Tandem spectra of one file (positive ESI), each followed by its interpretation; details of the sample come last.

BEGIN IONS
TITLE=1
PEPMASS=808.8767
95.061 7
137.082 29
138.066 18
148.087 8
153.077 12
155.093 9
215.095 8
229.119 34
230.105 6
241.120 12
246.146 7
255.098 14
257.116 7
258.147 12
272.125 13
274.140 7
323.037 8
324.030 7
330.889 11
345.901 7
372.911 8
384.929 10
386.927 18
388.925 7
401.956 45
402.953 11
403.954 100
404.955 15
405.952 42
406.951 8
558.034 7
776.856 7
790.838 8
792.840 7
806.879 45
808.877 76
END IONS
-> By mass alone: 148.087 C8H10N3+, 137.082 C6H9N4+, 95.061 C5H7N2+. Eluted at 6.8 min.

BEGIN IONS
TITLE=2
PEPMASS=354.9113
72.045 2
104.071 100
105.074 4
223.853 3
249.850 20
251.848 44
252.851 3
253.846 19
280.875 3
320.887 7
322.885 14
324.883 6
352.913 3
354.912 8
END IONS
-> Likely inorganic or metal-containing ion. Confidence 0.80. Eluted at 6.8 min.

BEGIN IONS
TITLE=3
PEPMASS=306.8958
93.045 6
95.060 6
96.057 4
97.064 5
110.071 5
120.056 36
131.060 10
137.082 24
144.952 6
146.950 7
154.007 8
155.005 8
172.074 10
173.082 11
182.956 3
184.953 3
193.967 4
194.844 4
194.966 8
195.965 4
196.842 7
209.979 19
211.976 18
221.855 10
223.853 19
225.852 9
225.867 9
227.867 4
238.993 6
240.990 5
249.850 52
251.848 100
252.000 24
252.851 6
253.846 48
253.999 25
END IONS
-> By mass alone: 95.060 C5H7N2+. Eluted at 6.9 min.

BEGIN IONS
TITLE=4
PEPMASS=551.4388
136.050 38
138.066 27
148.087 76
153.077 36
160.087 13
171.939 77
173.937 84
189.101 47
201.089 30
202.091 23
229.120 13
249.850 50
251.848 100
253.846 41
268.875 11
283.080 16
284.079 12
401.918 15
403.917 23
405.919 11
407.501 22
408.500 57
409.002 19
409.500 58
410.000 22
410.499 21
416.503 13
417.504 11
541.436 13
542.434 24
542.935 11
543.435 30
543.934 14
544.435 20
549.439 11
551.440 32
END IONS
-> By mass alone: 138.066 C6H8N3O+. Eluted at 7.0 min.

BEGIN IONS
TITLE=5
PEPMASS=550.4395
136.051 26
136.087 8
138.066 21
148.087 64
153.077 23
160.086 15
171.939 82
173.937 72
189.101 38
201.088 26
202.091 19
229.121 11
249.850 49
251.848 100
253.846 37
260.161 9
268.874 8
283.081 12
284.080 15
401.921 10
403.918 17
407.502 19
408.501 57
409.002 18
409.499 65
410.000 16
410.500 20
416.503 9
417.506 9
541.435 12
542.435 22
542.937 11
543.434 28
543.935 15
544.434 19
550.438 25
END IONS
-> By mass alone: 160.086 C9H10N3+, 136.087 C7H10N3+. Eluted at 7.0 min.

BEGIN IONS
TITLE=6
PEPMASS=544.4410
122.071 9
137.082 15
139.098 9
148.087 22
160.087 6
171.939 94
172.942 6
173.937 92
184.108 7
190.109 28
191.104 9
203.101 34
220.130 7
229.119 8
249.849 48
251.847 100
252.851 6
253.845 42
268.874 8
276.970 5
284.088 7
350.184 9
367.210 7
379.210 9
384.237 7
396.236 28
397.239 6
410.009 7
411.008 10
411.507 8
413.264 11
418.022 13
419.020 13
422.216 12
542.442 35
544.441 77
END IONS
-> By mass alone: 148.087 C8H10N3+, 137.082 C6H9N4+, 122.071 C6H8N3+. Eluted at 7.0 min.

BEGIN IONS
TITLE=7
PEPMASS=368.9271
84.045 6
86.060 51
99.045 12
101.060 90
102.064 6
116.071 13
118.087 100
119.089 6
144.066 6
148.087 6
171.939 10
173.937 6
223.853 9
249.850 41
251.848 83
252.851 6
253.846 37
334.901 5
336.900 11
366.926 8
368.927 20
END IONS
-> Neutral losses: CH4O to 336.900. By mass alone: 144.066 C6H10NO3+, 118.087 C5H12NO2+, 116.071 C5H10NO2+, 101.060 C5H9O2+, 99.045 C5H7O2+, 86.060 C4H8NO+. Eluted at 7.1 min.

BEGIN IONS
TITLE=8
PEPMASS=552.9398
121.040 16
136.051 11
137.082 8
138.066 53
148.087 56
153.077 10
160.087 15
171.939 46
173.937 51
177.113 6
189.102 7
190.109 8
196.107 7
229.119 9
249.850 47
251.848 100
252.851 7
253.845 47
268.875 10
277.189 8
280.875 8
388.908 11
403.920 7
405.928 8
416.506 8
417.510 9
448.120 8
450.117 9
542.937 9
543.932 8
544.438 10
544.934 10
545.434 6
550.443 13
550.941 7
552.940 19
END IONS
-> By mass alone: 160.087 C9H10N3+. Eluted at 7.2 min.

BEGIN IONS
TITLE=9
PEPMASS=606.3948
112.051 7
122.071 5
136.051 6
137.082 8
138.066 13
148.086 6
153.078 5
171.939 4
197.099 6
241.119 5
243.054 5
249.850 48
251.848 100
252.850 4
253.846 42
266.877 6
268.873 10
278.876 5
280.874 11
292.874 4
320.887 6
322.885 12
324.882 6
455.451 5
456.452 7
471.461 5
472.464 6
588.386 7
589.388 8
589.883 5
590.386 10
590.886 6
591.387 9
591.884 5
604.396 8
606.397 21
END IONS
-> By mass alone: 148.086 C8H10N3+, 137.082 C6H9N4+. Eluted at 7.2 min.

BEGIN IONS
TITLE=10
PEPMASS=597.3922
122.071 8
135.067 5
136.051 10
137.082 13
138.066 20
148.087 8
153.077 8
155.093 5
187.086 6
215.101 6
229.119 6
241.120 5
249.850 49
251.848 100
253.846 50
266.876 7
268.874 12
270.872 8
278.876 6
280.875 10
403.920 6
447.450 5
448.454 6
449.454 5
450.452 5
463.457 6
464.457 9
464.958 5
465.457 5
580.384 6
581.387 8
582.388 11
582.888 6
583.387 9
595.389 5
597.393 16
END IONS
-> By mass alone: 153.077 C6H9N4O+, 122.071 C6H8N3+. Eluted at 7.2 min.

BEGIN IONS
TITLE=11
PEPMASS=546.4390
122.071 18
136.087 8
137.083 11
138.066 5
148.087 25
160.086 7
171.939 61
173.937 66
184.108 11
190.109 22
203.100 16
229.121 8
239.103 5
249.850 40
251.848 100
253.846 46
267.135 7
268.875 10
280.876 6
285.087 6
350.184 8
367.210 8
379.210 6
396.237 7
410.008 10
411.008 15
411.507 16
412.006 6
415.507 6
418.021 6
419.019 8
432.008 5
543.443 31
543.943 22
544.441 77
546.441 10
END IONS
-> By mass alone: 160.086 C9H10N3+, 148.087 C8H10N3+, 122.071 C6H8N3+. Eluted at 7.3 min.

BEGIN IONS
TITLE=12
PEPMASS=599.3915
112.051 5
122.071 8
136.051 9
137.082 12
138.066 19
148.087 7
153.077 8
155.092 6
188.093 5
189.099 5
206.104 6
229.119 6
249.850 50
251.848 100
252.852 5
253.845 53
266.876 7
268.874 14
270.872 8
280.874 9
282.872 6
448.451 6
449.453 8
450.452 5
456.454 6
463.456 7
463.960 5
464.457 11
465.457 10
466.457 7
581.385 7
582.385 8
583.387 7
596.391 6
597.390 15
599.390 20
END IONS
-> Best ion formula, uncertain: C36H55O7+. A better scan would help confirm this. Much of the strong signal is not assigned to this ion. Eluted at 7.3 min.

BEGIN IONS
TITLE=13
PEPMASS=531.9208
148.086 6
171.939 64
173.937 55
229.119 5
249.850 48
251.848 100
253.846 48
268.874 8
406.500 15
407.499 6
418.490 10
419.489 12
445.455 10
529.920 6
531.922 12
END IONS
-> Likely inorganic or metal-containing ion. Confidence 0.65. Eluted at 7.5 min.

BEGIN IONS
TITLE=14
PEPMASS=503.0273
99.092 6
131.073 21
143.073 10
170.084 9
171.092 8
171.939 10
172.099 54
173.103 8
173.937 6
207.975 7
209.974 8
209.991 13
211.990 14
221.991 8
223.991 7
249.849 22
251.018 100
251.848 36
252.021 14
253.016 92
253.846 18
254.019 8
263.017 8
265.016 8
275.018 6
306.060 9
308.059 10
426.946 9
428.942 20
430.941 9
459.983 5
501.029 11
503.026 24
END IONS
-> By mass alone: 171.092 C11H11N2+, 99.092 C5H11N2+. Eluted at 7.6 min.

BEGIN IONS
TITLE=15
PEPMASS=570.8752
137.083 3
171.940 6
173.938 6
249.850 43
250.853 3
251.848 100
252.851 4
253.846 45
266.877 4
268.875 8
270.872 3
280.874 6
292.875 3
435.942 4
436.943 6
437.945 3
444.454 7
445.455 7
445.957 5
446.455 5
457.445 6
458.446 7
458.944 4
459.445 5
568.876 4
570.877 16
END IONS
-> Likely inorganic or metal-containing ion. Confidence 0.80. Eluted at 7.7 min.

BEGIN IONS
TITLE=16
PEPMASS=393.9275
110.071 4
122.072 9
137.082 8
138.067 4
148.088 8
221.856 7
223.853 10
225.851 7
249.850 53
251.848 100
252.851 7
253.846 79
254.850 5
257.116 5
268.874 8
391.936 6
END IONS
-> Likely inorganic or metal-containing ion. Confidence 0.65. Eluted at 7.7 min.

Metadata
Sample origin: Agelas (sponge)
Study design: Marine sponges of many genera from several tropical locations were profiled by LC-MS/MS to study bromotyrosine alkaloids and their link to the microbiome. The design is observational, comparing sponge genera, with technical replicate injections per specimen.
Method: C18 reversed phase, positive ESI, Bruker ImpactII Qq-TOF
Setting: Solomon Islands
Extract: dichloromethane-methanol (1:1)
Material: frozen sponge tissue
Project: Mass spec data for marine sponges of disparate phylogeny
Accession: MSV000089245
